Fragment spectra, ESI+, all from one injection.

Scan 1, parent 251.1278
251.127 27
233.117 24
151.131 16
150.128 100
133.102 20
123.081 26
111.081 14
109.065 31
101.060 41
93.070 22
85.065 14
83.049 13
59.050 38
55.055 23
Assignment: Likely formula C14H18O4 ([M+H]+, ion C14H19O4+). Retention time: 2.9 min.
Assigned peaks: 251.127 = C14H19O4+ (precursor); 233.117 = C14H17O3+; 133.102 = C10H13+; 123.081 = C8H11O+; 111.081 = C7H11O+; 109.065 = C7H9O+; 101.060 = C5H9O2+; 93.070 = C7H9+; 85.065 = C5H9O+; 83.049 = C5H7O+; 59.050 = C3H7O+; 55.055 = C4H7+

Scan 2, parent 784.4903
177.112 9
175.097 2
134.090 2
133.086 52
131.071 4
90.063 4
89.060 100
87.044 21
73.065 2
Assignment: Likely HO-PEG17-OH, OCCOCCOCCOCCOCCOCCOCCOCCOCCOCCOCCOCCOCCOCCOCCOCCOCCO (C34H70O18, [M+NH4]+). Class: Organooxygen compounds. Retention time: 3.0 min.
Assigned peaks: 177.112 = C8H17O4+ from *CCOCCOCCOCCO; 133.086 = C6H13O3+ from *CCOCCOCCO; 131.071 = C6H11O3+; 89.060 = C4H9O2+ from *CCOCCO; 87.044 = C4H7O2+
Possible structures for C34H70O18 [M+NH4]+ (probability): HO-PEG17-OH, OCCOCCOCCOCCOCCOCCOCCOCCOCCOCCOCCOCCOCCOCCOCCOCCOCCO 0.87; something else 0.13

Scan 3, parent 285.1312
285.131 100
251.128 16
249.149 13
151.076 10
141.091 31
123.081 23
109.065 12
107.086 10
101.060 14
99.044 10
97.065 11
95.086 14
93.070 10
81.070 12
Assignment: Fragments with one fitting formula: 141.091 C8H13O2+, 123.081 C8H11O+, 109.065 C7H9O+, 107.086 C8H11+, 101.060 C5H9O2+, 99.044 C5H7O2+, 97.065 C6H9O+, 95.086 C7H11+, 93.070 C7H9+, 81.070 C6H9+. Retention time: 2.9 min.

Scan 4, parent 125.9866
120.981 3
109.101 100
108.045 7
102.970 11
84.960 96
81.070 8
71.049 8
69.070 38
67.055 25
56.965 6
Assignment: Reads as calcium adduct ion (CaC3H4NO2+). Retention time: 2.9 min.

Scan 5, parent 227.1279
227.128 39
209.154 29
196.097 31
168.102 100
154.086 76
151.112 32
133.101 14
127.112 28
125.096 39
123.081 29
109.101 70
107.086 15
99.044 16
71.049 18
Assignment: Tentative composition C12H19O4+. Retention time: 2.9 min.
Assigned peaks: 227.128 = C12H19O4+ (precursor); 151.112 = C10H15O+; 133.101 = C10H13+; 127.112 = C8H15O+; 125.096 = C8H13O+; 123.081 = C8H11O+; 109.101 = C8H13+; 107.086 = C8H11+; 99.044 = C5H7O2+; 71.049 = C4H7O+

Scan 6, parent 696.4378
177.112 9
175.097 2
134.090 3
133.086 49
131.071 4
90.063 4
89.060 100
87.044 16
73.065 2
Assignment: Likely HO-PEG15-OH, OCCOCCOCCOCCOCCOCCOCCOCCOCCOCCOCCOCCOCCOCCOCCO (C30H62O16, [M+NH4]+). Class: Organooxygen compounds. Retention time: 2.9 min.
Assigned peaks: 177.112 = C8H17O4+ from *CCOCCOCCOCCO; 133.086 = C6H13O3+ from *CCOCCOCCO; 89.060 = C4H9O2+ from *CCOCCO; 87.044 = C4H7O2+
Possible structures for C30H62O16 [M+NH4]+ (probability): HO-PEG15-OH, OCCOCCOCCOCCOCCOCCOCCOCCOCCOCCOCCOCCOCCOCCOCCO 0.89; something else 0.11

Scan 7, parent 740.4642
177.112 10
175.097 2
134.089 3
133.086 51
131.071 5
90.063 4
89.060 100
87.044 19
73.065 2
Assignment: Likely HO-PEG16-OH, OCCOCCOCCOCCOCCOCCOCCOCCOCCOCCOCCOCCOCCOCCOCCOCCO (C32H66O17, [M+NH4]+). Class: Organooxygen compounds. Retention time: 2.9 min.
Assigned peaks: 177.112 = C8H17O4+ from *CCOCCOCCOCCO; 133.086 = C6H13O3+ from *CCOCCOCCO; 131.071 = C6H11O3+; 89.060 = C4H9O2+ from *CCOCCO; 87.044 = C4H7O2+
Possible structures for C32H66O17 [M+NH4]+ (probability): HO-PEG16-OH, OCCOCCOCCOCCOCCOCCOCCOCCOCCOCCOCCOCCOCCOCCOCCOCCO 0.84; something else 0.16

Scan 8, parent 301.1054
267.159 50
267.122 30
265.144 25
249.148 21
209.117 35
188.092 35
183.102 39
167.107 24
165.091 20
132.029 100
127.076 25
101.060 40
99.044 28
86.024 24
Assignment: The ion is C12H22KO6+. This ion alone may not settle the call. Retention time: 2.9 min.
Assigned peaks: 209.117 = C12H17O3+; 183.102 = C10H15O3+; 167.107 = C10H15O2+; 165.091 = C10H13O2+; 127.076 = C7H11O2+; 101.060 = C5H9O2+; 99.044 = C5H7O2+

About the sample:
Species: Homo sapiens
Instrument: Q Exactive
Study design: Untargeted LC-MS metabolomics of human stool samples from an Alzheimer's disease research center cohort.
Material: stool
Project: U19 Stanford ADRC Samples
